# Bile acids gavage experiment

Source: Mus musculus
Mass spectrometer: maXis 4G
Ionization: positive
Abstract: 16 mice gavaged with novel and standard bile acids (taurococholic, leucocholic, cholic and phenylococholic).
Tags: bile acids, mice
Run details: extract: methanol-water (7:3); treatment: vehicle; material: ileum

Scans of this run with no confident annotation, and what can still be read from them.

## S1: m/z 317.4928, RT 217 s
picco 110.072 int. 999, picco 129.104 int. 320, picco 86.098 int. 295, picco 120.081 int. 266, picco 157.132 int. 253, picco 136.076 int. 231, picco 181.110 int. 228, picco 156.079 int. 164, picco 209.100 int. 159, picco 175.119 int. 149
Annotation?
No annotation.

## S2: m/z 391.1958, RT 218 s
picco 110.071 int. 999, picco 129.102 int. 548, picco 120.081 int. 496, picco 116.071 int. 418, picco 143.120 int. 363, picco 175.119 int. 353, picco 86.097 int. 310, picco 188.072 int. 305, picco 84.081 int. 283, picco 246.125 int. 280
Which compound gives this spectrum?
Low-mass fragments fit 120.081 C8H10N+, 116.071 C5H10NO2+, 84.081 C5H10N+.

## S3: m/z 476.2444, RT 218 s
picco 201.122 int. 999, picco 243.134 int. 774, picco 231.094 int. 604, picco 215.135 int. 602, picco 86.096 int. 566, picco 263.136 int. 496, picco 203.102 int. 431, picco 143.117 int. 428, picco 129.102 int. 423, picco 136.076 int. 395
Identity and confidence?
Low-mass fragments fit 136.076 C8H10NO+, 86.096 C5H12N+.

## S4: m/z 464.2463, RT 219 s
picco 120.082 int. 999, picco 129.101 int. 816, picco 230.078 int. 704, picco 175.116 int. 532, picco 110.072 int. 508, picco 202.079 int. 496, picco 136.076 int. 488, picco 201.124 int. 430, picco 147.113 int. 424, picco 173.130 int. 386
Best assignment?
Low-mass fragments fit 147.113 C6H15N2O2+, 136.076 C8H10NO+.

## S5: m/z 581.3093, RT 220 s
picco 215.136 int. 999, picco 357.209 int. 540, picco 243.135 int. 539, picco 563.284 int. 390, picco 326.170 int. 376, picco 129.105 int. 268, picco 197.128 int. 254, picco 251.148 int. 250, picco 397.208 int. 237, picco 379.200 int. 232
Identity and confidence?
No confident match or formula.

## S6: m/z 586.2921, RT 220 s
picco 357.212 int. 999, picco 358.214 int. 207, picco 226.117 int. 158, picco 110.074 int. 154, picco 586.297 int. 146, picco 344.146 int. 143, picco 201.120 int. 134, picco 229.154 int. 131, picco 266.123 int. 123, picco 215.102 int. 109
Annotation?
No annotation.

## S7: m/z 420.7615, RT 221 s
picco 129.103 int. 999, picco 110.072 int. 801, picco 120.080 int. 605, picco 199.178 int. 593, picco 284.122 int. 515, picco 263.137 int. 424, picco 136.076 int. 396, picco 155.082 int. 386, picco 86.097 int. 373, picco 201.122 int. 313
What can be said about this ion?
Low-mass fragments fit 120.080 C8H10N+.

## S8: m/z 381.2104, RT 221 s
picco 187.143 int. 999 C9H19N2O2+ (C9H10N2O3 lost), picco 129.103 int. 570, picco 110.073 int. 390, picco 120.081 int. 363 C8H10N+, picco 86.097 int. 347 C5H12N+, picco 102.056 int. 300, picco 84.082 int. 256, picco 136.077 int. 248, picco 215.141 int. 224 C13H17N3+•, picco 147.114 int. 218
What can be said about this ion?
Ion formula probably C18H29N4O5+. Confidence 0.73.
Candidates for C18H28N4O5 [M+H]+, with the chance of each: tyrosylalanyllysine, CC(NC(=O)C(N)Cc1ccc(O)cc1)C(=O)NC(CCCCN)C(=O)O 0.08; Ala-Tyr-Lys, CC(N)C(=O)NC(Cc1ccc(O)cc1)C(=O)NC(CCCCN)C(=O)O 0.07; serylphenylalanyllysine, NCCCCC(NC(=O)C(Cc1ccccc1)NC(=O)C(N)CO)C(=O)O 0.07; Phe-Lys-Ser, NCCCCC(NC(=O)C(N)Cc1ccccc1)C(=O)NC(CO)C(=O)O 0.04; other 0.74

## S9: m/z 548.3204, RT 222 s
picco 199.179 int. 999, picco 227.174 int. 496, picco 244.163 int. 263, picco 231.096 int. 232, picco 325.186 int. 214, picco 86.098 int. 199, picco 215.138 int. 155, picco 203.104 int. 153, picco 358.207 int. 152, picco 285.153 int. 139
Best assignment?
Ion formula probably C27H50NO8S+. The call may need more than this one scan. Some main peaks are unassigned, so the spectrum may be mixed.

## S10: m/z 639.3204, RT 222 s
picco 263.138 int. 999 C14H19N2O3+, picco 313.174 int. 754, picco 244.162 int. 539, picco 295.165 int. 524 C15H23N2O4+, picco 331.183 int. 411 C10H27N4O8+, picco 284.197 int. 376 C14H26N3O3+, picco 171.112 int. 339 C8H15N2O2+, picco 215.138 int. 329 C10H19N2O3+, picco 120.081 int. 322 C8H10N+, picco 265.154 int. 316 C14H21N2O3+
Identity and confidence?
Ion formula probably C30H47N4O11+. A better scan would help confirm this. Confidence 0.73.
Candidates for C30H46N4O11 [M+H]+, with the chance of each: CC(C)CC(NC(=O)C(NCC(=O)C(O)C(O)C(O)CO)C(C)O)C(=O)NC(Cc1ccccc1)C(=O)N1CCCC1C(=O)O (in silico) 0.06; CCC(C)C(NC(=O)C(NCC(=O)C(O)C(O)C(O)CO)C(C)O)C(=O)NC(Cc1ccccc1)C(=O)N1CCCC1C(=O)O (in silico) 0.05; other 0.89

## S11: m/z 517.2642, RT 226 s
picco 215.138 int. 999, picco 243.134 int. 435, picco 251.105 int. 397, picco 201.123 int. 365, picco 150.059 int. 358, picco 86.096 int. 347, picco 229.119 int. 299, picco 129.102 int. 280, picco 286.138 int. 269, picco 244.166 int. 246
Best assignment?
Low-mass fragments fit 129.102 C6H13N2O+, 86.096 C5H12N+.

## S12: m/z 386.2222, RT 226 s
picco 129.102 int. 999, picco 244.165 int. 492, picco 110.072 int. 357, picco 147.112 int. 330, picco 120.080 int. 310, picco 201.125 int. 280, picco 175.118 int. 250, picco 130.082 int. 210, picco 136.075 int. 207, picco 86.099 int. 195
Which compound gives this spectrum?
Low-mass fragments fit 136.075 C8H10NO+, 129.102 C6H13N2O+, 120.080 C8H10N+.

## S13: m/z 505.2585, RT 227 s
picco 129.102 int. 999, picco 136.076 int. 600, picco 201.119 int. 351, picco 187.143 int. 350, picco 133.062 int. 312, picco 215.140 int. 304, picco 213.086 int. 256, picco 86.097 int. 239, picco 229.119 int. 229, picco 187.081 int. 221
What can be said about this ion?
Low-mass fragments fit 136.076 C8H10NO+, 129.102 C6H13N2O+.

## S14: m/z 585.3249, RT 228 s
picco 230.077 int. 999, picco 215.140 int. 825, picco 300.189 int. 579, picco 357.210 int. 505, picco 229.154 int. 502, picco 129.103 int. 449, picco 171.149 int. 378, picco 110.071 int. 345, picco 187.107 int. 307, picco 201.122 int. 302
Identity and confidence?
Low-mass fragments fit 171.149 C9H19N2O+, 110.071 C5H8N3+.

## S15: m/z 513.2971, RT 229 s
picco 513.298 int. 999 precursor, picco 495.288 int. 130 C26H43N2O5S+ (H2O lost), picco 388.284 int. 78 C24H38NO3+ (C2H7NO3S lost), picco 370.271 int. 40, picco 496.290 int. 35, picco 136.076 int. 24 C8H10NO+, picco 488.280 int. 20, picco 175.118 int. 15, picco 389.287 int. 15, picco 497.288 int. 12
Identity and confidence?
Ion formula probably C26H45N2O6S+. Confidence 0.65.

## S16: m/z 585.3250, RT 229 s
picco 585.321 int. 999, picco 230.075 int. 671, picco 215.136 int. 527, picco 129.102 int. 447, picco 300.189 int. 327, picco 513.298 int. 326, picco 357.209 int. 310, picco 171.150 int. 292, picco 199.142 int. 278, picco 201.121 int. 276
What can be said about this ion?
Low-mass fragments fit 129.102 C6H13N2O+.

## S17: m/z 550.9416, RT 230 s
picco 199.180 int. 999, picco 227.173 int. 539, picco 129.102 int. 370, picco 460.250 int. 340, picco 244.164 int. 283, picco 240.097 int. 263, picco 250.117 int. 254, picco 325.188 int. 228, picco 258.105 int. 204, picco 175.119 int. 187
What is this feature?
Low-mass fragments fit 129.102 C6H13N2O+.

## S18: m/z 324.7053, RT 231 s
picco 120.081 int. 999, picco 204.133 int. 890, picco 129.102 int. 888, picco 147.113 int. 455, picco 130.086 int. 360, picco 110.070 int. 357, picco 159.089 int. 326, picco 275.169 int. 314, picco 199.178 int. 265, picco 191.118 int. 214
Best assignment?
Low-mass fragments fit 120.081 C8H10N+.

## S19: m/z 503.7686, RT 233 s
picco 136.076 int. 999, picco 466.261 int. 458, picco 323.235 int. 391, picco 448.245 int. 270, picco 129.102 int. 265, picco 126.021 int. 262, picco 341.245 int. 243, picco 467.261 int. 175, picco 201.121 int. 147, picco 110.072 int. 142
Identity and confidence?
Low-mass fragments fit 136.076 C8H10NO+.

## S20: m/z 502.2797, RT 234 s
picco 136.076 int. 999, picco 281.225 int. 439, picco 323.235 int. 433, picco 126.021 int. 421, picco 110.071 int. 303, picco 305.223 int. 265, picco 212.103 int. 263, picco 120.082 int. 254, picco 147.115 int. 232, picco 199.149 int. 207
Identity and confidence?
[M+H]+ of C25H43NO7S; probably CC(CC(=O)NCCS(=O)(=O)O)C1CCC2C3C(O)CC4CC(O)CCC4(C)C3CC(O)C12C or a near isomer.

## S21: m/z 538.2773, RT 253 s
picco 148.004 int. 999 C2H7NNaO3S+, picco 411.248 int. 249, picco 502.258 int. 126, picco 536.240 int. 102, picco 126.021 int. 92, picco 413.257 int. 71 C19H41O7S+ (C7H4NNa lost), picco 412.254 int. 70, picco 500.246 int. 59, picco 518.259 int. 53, picco 229.152 int. 51
Annotation?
Ion C26H45NNaO7S+, likely [M+Na]+ of C26H45NO7S; structure open. Confidence 0.77.

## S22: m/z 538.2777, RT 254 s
picco 148.003 int. 999, picco 411.248 int. 217, picco 393.238 int. 104, picco 412.252 int. 100, picco 502.268 int. 86, picco 536.234 int. 80, picco 413.258 int. 68 C19H41O7S+ (C7H4NNa lost), picco 538.278 int. 66, picco 126.022 int. 66 C2H8NO3S+, picco 520.263 int. 60
Best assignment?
Ion C26H45NNaO7S+, likely [M+Na]+ of C26H45NO7S; structure open. Class: Steroids and steroid derivatives. Confidence 0.77.

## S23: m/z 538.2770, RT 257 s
picco 148.003 int. 999, picco 411.249 int. 240, picco 502.261 int. 109, picco 337.250 int. 74 C22H34NaO+, picco 412.253 int. 71, picco 536.249 int. 61, picco 484.254 int. 60, picco 500.240 int. 57, picco 520.264 int. 55, picco 149.997 int. 55 C5H5NNaOS+
Best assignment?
[M+Na]+ of C26H45NO7S; probably Taurocholic acid, CC(CCC(=O)NCCS(=O)(=O)O)C1CCC2C3C(O)CC4CC(O)CCC4(C)C3CC(O)C12C or a near isomer. Class: Steroids and steroid derivatives. Confidence 0.72.
Candidates for C26H45NO7S [M+Na]+, with the chance of each: taurohyocholic acid, CC(CCC(=O)NCCS(=O)(=O)O)C1CCC2C3C(O)C(O)C4CC(O)CCC4(C)C3CCC12C 0.16; Taurocholic acid, CC(CCC(=O)NCCS(=O)(=O)O)C1CCC2C3C(O)CC4CC(O)CCC4(C)C3CC(O)C12C 0.12; CC(CCC(=O)NCCS(=O)(=O)O)C1CCC2C3CC(O)C4CC(O)CCC4(C)C3CC(O)C12C 0.04; CC(CCC(=O)NCCS(=O)(=O)O)C1CCC2C3C(O)CC4CC(O)CCC4(C)C3C(O)CC12C 0.03; other 0.65

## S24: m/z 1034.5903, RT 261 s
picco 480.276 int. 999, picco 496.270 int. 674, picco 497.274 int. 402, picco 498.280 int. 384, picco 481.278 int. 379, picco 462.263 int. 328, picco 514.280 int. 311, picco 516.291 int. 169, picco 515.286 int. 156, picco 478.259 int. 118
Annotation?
Ion C46H92N5O16S2+, likely [2M+NH4]+ of C23H44N2O8S; structure open. This ion alone may not settle the call. Confidence 0.79.

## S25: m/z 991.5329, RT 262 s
picco 496.271 int. 999, picco 478.260 int. 246, picco 497.274 int. 224, picco 498.279 int. 107, picco 479.261 int. 89, picco 480.273 int. 81, picco 464.273 int. 51, picco 991.534 int. 50 precursor, picco 462.264 int. 47 C29H36NO4+, picco 460.267 int. 44
Identity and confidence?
Ion formula probably C52H83N2O12S2+. This ion alone may not settle the call. Confidence 0.56.

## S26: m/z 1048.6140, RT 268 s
picco 1031.591 int. 999 C52H91N2O14S2+ (NH3 lost), picco 516.295 int. 816, picco 1032.592 int. 591, picco 462.262 int. 588, picco 498.285 int. 559, picco 533.326 int. 488, picco 1033.594 int. 476 C51H91N3O14S2+•, picco 480.273 int. 437, picco 517.299 int. 380, picco 534.326 int. 168
Annotation?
Ion formula probably C52H94N3O14S2+. This ion alone may not settle the call. Confidence 0.82.

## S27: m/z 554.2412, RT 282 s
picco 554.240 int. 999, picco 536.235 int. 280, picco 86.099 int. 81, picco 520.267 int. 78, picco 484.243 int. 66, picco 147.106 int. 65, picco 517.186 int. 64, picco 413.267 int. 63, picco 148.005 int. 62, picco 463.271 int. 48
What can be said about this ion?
Precursor loses H2O to 536.235.

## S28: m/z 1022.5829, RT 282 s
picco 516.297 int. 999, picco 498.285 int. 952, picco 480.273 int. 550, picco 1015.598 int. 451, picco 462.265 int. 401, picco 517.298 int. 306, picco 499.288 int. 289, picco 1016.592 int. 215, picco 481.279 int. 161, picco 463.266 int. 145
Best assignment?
Ion formula probably C52H90N2NaO12S2+. The selected precursor is its M+1 isotope peak. Confidence 0.67.

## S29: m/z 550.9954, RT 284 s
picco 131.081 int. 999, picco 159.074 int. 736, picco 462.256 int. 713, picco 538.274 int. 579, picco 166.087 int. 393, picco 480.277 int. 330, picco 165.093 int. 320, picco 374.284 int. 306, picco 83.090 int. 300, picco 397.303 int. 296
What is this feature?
Low-mass fragments fit 166.087 C9H12NO2+, 131.081 C5H11N2O2+.

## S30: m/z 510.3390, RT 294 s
picco 337.253 int. 999, picco 319.239 int. 635, picco 120.065 int. 611 C4H10NO3+, picco 456.309 int. 524 C28H42NO4+ (3 H2O lost), picco 209.133 int. 519 C16H17+, picco 227.143 int. 440 C16H19O+, picco 213.164 int. 404 C16H21+, picco 338.253 int. 318 C16H36NO6+ (C12H12O lost), picco 199.148 int. 268 C15H19+, picco 457.312 int. 245
Identity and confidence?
The ion is C28H48NO7+. Confidence 1.00.

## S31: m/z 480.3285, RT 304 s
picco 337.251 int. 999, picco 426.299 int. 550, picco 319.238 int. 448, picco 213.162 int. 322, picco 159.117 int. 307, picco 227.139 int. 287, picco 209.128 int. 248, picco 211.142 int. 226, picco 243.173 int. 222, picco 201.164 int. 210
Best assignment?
The ion is C27H46NO6+. A better scan would help confirm this.

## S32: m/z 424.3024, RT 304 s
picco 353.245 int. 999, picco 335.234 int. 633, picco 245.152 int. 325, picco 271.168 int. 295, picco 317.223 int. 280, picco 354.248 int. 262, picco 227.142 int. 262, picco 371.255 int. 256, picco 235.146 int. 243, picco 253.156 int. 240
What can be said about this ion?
The ion is C24H42NO5+.

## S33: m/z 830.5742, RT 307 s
picco 389.267 int. 999 C24H37O4+, picco 353.245 int. 877 C24H33O2+, picco 424.304 int. 604 C24H42NO5+, picco 371.256 int. 427, picco 407.278 int. 278 C24H39O5+, picco 390.269 int. 249, picco 354.249 int. 214, picco 425.306 int. 140, picco 335.235 int. 140, picco 372.260 int. 90
Which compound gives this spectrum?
Ion formula probably C48H80NO10+. This ion alone may not settle the call. Confidence 0.84.

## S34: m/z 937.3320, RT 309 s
picco 475.168 int. 999, picco 299.136 int. 543 C14H21NO6+•, picco 476.171 int. 236, picco 300.141 int. 123, picco 583.251 int. 93, picco 517.281 int. 74 C30H37N4O4+, picco 477.181 int. 73, picco 516.298 int. 72, picco 531.223 int. 67, picco 463.250 int. 65
Which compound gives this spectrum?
[M+H]+ of C45H52N4O18; a weak lead is Bilirubin diglucuronide, C=CC1=C(C)C(=Cc2[nH]c(Cc3[nH]c(C=C4NC(=O)C(C)=C4C=C)c(C)c3CCC(=O)OC3OC(C(=O)O)C(O)C(O)C3O)c(CCC(=O)OC3OC(C(=O)O)C(O)C(O)C3O)c2C)NC1=O or something close to it. Confidence 0.52.
Candidates for C45H52N4O18 [M+H]+, with the chance of each: Bilirubin diglucuronide, C=CC1=C(C)C(=Cc2[nH]c(Cc3[nH]c(C=C4NC(=O)C(C)=C4C=C)c(C)c3CCC(=O)OC3OC(C(=O)O)C(O)C(O)C3O)c(CCC(=O)OC3OC(C(=O)O)C(O)C(O)C3O)c2C)NC1=O 0.30; C=CC1=C(C)C(OC(=O)C2OC(O)C(O)C(O)C2O)=NC1=Cc1[nH]c(Cc2[nH]c(C=C3N=C(OC(=O)C4OC(O)C(O)C(O)C4O)C(C=C)=C3C)c(C)c2CCC(=O)O)c(CCC(=O)O)c1C 0.04; other 0.66
